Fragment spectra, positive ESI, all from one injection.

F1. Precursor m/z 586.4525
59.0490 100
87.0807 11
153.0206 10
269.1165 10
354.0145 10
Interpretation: Low-mass fragments fit 87.0807 C5H11O+, 59.0490 C3H7O+. Observed at 8.5 min.

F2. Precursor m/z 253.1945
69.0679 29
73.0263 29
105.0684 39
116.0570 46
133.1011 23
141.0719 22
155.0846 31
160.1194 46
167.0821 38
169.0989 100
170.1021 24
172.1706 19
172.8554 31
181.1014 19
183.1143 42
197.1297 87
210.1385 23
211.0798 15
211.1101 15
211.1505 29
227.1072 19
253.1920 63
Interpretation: Low-mass fragments fit 155.0846 C12H11+, 133.1011 C10H13+. Observed at 8.4 min.

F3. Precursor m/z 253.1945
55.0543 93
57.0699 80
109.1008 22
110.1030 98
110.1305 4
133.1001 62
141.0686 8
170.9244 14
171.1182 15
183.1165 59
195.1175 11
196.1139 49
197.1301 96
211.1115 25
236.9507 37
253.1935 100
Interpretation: The ion is C19H25+. A better scan would help confirm this. Observed at 8.5 min.

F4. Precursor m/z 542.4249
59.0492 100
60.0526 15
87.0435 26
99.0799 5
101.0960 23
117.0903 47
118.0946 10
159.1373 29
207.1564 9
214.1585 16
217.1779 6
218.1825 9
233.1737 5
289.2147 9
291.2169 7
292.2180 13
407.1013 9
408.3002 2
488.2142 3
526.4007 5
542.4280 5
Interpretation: Ion C27H60NO9+, likely [M+NH4]+ of C27H56O9; structure open. Class: Organooxygen compounds. A better scan would help confirm this. Estimated probability 0.91. Observed at 8.5 min.
Peaks:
  59.0492: C3H7O+
  87.0435: C4H7O2+
  99.0799: C6H11O+
  101.0960: C6H13O+
  117.0903: C6H13O2+
  159.1373: C9H19O2+
  214.1585: C15H20N+
  233.1737: C12H25O4+
  289.2147: C19H29O2+
  291.2169: C15H31O5+
  292.2180: C22H28+•
  542.4280: C27H60NO9+ precursor
Candidates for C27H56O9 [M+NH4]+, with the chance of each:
  CCCOC(C)COC(C)COC(C)COC(C)COC(C)COC(C)COC(C)COC(C)CO (0.19)
  CC(O)COC(C)COC(C)COC(C)COC(C)COC(C)COC(C)COC(C)COC(C)C (in silico) (0.14)
  none of these (0.67)

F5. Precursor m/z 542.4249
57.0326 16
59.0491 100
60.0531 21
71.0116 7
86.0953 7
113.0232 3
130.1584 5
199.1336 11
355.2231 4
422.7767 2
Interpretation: Ion C27H60NO9+, likely [M+NH4]+ of C27H56O9; structure open. Class: Organooxygen compounds. A better scan would help confirm this. Estimated probability 0.91. Observed at 8.5 min.
Peaks:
  57.0326: C3H5O+
  59.0491: C3H7O+
  199.1336: C11H19O3+
Candidates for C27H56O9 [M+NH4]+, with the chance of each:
  CCCOC(C)COC(C)COC(C)COC(C)COC(C)COC(C)COC(C)COC(C)CO (0.19)
  CC(O)COC(C)COC(C)COC(C)COC(C)COC(C)COC(C)COC(C)COC(C)C (in silico) (0.14)
  none of these (0.67)

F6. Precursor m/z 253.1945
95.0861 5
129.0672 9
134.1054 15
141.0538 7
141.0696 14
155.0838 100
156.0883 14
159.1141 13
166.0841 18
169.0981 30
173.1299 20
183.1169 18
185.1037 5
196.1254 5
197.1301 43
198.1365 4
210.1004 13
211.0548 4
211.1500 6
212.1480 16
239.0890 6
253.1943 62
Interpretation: Tentative composition C19H25+. A better scan would help confirm this. Much of the strong signal is not assigned to this ion. Observed at 8.4 min.

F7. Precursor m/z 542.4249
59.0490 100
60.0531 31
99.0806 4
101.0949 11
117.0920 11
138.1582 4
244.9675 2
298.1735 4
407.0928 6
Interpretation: Ion C27H60NO9+, likely [M+NH4]+ of C27H56O9; structure open. Class: Organooxygen compounds. A better scan would help confirm this. Estimated probability 0.91. Observed at 8.5 min.
Peaks:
  59.0490: C3H7O+
  101.0949: C6H13O+
Candidates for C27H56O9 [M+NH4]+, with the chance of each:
  CCCOC(C)COC(C)COC(C)COC(C)COC(C)COC(C)COC(C)COC(C)CO (0.19)
  CC(O)COC(C)COC(C)COC(C)COC(C)COC(C)COC(C)COC(C)COC(C)C (in silico) (0.14)
  none of these (0.67)

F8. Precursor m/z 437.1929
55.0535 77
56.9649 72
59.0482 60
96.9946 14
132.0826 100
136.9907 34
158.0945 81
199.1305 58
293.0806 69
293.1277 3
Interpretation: Tentative composition C24H30NaO6+. A better scan would help confirm this. Observed at 8.5 min.

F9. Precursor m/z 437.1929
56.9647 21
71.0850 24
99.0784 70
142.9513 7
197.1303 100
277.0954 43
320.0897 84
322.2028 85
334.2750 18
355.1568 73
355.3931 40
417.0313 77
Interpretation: Tentative composition C24H30NaO6+. A better scan would help confirm this. Much of the strong signal is not assigned to this ion. Observed at 8.5 min.

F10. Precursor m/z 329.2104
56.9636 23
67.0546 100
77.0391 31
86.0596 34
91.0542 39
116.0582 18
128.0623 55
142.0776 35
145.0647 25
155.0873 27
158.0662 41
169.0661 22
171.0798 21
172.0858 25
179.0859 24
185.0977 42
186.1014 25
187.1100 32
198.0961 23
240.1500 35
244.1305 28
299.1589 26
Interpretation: The ion is C21H29O3+. Observed at 8.5 min.

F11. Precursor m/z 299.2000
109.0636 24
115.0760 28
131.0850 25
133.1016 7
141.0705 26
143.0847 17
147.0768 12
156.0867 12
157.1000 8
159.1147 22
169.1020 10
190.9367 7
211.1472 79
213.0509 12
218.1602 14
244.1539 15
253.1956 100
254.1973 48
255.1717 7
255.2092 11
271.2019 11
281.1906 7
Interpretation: The ion is C20H27O2+. Class: Prenol lipids. Estimated probability 0.99. Observed at 8.5 min.
Peaks:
  109.0636: C7H9O+
  115.0760: C6H11O2+
  131.0850: C10H11+
  133.1016: C10H13+
  141.0705: C11H9+
  143.0847: C11H11+
  157.1000: C12H13+
  169.1020: C13H13+
  211.1472: C16H19+ loss of C4H8O2
  253.1956: C19H25+ loss of CH2O2
  255.2092: C19H27+ loss of CO2
  281.1906: C20H25O+ loss of H2O
Candidates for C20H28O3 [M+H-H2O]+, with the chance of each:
  CC(C)c1ccc2c(c1)C(O)CC1C(C)(C(=O)O)CCCC21C (0.21)
  CC(C)c1ccc2c(c1)CCC1C(C)(C(=O)O)CCC(O)C21C (0.04)
  none of these (0.75)

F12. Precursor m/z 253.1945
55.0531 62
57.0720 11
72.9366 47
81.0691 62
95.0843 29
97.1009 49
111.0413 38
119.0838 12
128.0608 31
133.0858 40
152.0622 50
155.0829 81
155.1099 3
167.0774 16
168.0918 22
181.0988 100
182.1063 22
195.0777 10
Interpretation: The ion is C19H25+. A better scan would help confirm this. Much of the strong signal is not assigned to this ion. Observed at 8.4 min.

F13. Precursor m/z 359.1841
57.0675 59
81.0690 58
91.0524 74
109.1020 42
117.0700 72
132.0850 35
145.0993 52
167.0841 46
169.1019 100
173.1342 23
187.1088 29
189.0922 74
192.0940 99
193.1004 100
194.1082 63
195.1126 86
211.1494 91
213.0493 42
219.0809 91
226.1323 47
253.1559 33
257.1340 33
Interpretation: Tentative composition C21H27O5+. Observed at 8.4 min.

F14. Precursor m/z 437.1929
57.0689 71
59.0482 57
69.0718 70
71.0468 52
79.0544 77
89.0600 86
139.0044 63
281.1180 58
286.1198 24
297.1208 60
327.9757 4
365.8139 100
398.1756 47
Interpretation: Tentative composition C24H30NaO6+. A better scan would help confirm this. Observed at 8.5 min.

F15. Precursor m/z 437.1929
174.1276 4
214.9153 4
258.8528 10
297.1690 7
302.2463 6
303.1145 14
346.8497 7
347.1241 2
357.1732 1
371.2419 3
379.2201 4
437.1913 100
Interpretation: Tentative composition C24H30NaO6+. Observed at 8.4 min.

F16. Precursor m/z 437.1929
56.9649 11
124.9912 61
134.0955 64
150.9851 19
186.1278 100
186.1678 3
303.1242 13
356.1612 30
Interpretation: Tentative composition C24H30NaO6+. A better scan would help confirm this. Much of the strong signal is not assigned to this ion. Observed at 8.4 min.

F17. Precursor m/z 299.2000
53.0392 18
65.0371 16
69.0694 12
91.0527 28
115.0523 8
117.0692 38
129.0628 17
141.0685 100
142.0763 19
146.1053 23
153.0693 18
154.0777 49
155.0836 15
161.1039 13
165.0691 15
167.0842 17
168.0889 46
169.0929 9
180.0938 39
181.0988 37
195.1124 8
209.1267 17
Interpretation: Ion C20H27O2+, likely [M+H]+ of C20H26O2; structure open. Observed at 8.5 min.

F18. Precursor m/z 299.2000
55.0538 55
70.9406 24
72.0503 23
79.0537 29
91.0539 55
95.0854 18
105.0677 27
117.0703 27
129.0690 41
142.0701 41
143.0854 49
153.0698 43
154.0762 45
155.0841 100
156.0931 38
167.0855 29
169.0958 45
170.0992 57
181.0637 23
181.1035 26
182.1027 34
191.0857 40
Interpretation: The ion is C20H27O2+. Observed at 8.5 min.

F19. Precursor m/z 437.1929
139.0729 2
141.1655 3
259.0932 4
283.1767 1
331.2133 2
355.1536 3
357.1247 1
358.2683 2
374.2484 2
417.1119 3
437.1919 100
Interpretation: Tentative composition C24H30NaO6+. A better scan would help confirm this. Observed at 8.5 min.

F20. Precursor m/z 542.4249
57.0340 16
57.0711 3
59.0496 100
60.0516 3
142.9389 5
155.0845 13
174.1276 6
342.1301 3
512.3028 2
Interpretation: Ion C27H60NO9+, likely [M+NH4]+ of C27H56O9; structure open. Class: Organooxygen compounds. A better scan would help confirm this. Estimated probability 0.91. Observed at 8.5 min.
Peaks:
  57.0340: C3H5O+
  59.0496: C3H7O+
  155.0845: C12H11+
  174.1276: C12H16N+
Candidates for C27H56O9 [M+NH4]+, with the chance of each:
  CCCOC(C)COC(C)COC(C)COC(C)COC(C)COC(C)COC(C)COC(C)CO (0.19)
  CC(O)COC(C)COC(C)COC(C)COC(C)COC(C)COC(C)COC(C)COC(C)C (in silico) (0.14)
  none of these (0.67)

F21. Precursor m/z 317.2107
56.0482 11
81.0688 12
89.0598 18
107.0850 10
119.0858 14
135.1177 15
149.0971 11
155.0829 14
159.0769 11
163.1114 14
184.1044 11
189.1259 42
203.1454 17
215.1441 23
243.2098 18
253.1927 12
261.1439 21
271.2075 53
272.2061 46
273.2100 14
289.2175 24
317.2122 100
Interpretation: The ion is C20H29O3+. Observed at 8.5 min.

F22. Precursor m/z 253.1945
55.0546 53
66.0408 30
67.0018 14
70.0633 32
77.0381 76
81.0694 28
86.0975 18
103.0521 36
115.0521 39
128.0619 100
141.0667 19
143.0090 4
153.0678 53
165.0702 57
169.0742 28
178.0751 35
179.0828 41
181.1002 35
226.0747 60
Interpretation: Low-mass fragments fit 81.0694 C6H9+, 77.0381 C6H5+, 55.0546 C4H7+. Observed at 8.4 min.

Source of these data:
Acquired on: 6545 Q-TOF LC/MS
Run type: blank
Project: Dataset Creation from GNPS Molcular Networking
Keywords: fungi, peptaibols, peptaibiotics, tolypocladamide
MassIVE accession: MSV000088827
